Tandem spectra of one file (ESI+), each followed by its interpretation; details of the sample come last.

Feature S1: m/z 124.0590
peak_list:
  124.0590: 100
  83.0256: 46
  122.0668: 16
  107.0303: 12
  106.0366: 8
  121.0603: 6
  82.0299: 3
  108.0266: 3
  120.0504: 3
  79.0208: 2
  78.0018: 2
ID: Best ion formula, uncertain: C2H7N5Na+. A better scan would help confirm this. RT = 12.2 min

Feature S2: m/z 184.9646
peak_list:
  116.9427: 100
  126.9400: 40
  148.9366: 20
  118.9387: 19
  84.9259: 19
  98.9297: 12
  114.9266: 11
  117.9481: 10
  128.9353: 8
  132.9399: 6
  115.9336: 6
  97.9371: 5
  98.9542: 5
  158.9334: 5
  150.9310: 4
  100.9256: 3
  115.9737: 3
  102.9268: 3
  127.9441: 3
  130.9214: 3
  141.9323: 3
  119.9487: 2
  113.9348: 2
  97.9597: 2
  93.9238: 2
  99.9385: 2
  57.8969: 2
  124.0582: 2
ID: Reads as inorganic or metal-containing ion. Estimated probability 0.80. RT = 12.3 min

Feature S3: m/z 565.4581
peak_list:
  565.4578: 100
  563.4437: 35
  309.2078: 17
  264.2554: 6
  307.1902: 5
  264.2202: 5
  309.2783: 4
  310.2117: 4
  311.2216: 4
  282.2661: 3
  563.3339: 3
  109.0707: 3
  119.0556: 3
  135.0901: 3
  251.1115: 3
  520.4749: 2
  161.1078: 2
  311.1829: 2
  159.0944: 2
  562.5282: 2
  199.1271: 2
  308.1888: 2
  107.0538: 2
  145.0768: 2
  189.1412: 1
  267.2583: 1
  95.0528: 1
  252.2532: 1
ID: Fragments with one fitting formula: 161.1078 C10H13N2+. Tentative formulas, best first: C33H61N2O5+ 0.45. RT = 11.3 min

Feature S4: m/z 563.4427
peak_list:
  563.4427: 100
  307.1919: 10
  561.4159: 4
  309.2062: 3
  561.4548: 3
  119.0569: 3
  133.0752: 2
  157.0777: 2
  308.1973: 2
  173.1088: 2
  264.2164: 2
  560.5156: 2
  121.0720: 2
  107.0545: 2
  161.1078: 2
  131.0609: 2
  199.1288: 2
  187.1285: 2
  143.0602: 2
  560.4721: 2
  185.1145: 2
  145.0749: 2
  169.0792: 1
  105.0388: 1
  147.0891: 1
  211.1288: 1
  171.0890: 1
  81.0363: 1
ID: Fragments with one fitting formula: 161.1078 C10H13N2+, 143.0602 C9H7N2+, 131.0609 C8H7N2+. RT = 11.0 min

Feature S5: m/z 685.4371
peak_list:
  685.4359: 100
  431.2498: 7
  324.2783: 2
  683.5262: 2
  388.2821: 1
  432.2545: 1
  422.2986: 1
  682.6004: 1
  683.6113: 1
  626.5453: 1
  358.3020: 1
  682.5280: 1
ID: [M+Na]+ of C42H63O4P; a weak lead is Tris(2,4-di-tert-butylphenyl)phosphate, CC(C)(C)c1ccc(OP(=O)(Oc2ccc(C(C)(C)C)cc2C(C)(C)C)Oc2ccc(C(C)(C)C)cc2C(C)(C)C)c(C(C)(C)C)c1 or something close to it. This ion alone may not settle the call. Estimated probability 0.60. RT = 11.1 min

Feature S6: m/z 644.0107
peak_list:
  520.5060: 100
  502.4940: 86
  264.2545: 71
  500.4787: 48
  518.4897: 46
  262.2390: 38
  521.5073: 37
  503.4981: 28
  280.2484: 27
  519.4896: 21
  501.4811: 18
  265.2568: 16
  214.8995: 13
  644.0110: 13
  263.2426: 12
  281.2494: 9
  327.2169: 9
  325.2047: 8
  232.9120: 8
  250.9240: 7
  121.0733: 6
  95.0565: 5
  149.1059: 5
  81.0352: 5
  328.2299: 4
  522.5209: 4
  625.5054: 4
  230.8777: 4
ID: Reads as inorganic or metal-containing ion. A better scan would help confirm this. Estimated probability 0.78. RT = 12.3 min

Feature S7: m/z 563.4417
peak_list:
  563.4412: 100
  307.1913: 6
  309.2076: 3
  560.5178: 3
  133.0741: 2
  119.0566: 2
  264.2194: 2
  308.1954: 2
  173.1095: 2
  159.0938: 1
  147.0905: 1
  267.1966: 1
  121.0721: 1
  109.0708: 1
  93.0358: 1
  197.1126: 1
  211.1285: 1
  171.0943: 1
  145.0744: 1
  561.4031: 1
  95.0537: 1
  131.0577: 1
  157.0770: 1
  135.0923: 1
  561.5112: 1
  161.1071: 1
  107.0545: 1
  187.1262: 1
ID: Fragments with one fitting formula: 161.1071 C10H13N2+, 135.0923 C8H11N2+. RT = 11.4 min

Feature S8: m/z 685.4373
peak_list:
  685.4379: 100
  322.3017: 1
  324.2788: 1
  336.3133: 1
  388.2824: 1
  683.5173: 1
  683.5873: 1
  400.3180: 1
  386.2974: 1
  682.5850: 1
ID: Best ion formula, uncertain: C42H63NaO4P+. This ion alone may not settle the call. RT = 11.0 min

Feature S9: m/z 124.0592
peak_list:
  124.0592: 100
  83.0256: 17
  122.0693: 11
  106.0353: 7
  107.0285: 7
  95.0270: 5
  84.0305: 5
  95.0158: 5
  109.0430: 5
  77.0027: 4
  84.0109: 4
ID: Best ion formula, uncertain: C2H7N5Na+. A better scan would help confirm this. RT = 12.2 min

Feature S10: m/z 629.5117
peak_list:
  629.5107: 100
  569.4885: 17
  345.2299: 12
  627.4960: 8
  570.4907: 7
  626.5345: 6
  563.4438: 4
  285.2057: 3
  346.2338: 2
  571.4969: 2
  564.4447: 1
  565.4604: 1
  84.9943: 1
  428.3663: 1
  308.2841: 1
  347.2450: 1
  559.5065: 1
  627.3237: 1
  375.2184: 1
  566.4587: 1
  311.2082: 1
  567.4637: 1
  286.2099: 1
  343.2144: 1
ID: Mass differences fit C2H4O2 to 569.4885. Tentative formulas, best first: C35H69N2O7+ 0.22. RT = 11.1 min

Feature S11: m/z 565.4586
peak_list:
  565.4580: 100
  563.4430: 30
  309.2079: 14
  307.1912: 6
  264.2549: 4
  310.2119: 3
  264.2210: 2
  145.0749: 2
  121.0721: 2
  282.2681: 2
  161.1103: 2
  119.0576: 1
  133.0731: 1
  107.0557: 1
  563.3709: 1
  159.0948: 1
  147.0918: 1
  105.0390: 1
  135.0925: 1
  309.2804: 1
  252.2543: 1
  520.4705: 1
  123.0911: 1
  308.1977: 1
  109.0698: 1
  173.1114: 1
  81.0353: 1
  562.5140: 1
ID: Tentative formulas, best first: C33H61N2O5+ 0.22. RT = 11.3 min

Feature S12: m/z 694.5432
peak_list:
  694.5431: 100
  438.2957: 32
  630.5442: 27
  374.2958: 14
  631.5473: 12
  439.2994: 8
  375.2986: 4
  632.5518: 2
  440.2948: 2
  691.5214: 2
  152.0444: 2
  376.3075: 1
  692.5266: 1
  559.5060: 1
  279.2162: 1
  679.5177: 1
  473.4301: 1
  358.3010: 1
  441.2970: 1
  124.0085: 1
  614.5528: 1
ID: Reads as inorganic or metal-containing ion. A better scan would help confirm this. Estimated probability 0.77. RT = 10.7 min

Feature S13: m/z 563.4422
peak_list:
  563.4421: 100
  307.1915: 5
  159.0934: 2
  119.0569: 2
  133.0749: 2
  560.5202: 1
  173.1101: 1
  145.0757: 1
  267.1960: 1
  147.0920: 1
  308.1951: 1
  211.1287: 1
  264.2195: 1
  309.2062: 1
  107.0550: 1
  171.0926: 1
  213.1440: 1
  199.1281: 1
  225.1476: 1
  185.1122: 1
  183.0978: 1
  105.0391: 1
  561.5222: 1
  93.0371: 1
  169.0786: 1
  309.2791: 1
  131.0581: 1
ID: Fragments with one fitting formula: 145.0757 C9H9N2+. RT = 11.4 min

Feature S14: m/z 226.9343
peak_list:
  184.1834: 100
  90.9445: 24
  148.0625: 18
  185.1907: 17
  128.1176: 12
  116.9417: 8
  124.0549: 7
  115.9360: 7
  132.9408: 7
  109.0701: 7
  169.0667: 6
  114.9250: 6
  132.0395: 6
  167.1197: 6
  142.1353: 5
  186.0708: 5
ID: Reads as inorganic or metal-containing ion. A better scan would help confirm this. Estimated probability 0.74. RT = 12.2 min

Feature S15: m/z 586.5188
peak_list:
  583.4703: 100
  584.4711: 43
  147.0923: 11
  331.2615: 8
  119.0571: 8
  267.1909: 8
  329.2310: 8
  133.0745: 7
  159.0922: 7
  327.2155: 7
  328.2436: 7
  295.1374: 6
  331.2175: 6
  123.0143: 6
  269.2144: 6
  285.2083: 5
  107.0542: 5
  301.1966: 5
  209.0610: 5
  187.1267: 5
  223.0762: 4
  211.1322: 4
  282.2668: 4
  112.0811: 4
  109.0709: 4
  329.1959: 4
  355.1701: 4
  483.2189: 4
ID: No annotation. RT = 11.4 min

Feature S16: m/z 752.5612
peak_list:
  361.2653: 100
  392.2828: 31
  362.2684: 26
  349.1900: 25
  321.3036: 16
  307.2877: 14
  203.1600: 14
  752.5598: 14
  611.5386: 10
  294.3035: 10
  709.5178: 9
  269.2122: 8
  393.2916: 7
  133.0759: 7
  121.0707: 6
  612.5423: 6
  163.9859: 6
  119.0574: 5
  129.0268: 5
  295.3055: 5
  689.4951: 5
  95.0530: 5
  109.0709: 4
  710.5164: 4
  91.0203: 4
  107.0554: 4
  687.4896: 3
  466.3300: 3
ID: A weak lead: PE O-38:5, C43H78NO7P, [M+H]+. A better scan would help confirm this. Estimated probability 0.68. RT = 12.1 min.
Assigned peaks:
611.5386 C41H71O3+ loss of C2H8NO4P
709.5178 C41H74O7P+ loss of C2H5N
752.5598 C43H79NO7P+ (precursor)

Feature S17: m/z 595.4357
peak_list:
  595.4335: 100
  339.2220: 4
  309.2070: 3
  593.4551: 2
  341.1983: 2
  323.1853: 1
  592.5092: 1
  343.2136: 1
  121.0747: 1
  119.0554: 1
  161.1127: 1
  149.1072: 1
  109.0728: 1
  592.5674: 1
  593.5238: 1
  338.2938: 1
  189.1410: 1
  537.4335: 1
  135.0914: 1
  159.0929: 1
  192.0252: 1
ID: Fragments with one fitting formula: 149.1072 C9H13N2+, 135.0914 C8H11N2+. RT = 10.8 min

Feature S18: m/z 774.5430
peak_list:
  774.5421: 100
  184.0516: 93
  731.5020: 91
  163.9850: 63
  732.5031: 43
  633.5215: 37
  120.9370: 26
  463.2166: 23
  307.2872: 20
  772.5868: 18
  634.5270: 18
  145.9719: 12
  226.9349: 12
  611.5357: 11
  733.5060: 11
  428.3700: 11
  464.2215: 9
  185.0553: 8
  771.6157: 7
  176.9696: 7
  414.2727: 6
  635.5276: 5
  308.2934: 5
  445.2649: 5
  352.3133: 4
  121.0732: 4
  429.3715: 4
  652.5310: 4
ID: Best ion formula, uncertain: C43H78NNaO7P+. This ion alone may not settle the call. RT = 12.2 min

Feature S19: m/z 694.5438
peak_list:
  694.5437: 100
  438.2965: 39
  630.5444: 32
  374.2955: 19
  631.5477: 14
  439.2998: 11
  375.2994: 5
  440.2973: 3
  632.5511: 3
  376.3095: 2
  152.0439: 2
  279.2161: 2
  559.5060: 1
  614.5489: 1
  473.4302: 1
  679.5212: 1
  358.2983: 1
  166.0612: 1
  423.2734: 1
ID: Reads as inorganic or metal-containing ion. A better scan would help confirm this. Estimated probability 0.78. RT = 10.7 min

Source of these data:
Organism or sample type: Sarcophyton glaucum
Instrument: maXis
Run details: extract: dichloromethane-methanol (1:1); material: soft coral tissue, dried; method: C18 reverse phase, ESI positive, maXis; latitude and longitude as deposited: 7.27 N, 134.53 E; genotype: clade F
Title: Sarcophyton coral samples from Palau
Tags: coral
MassIVE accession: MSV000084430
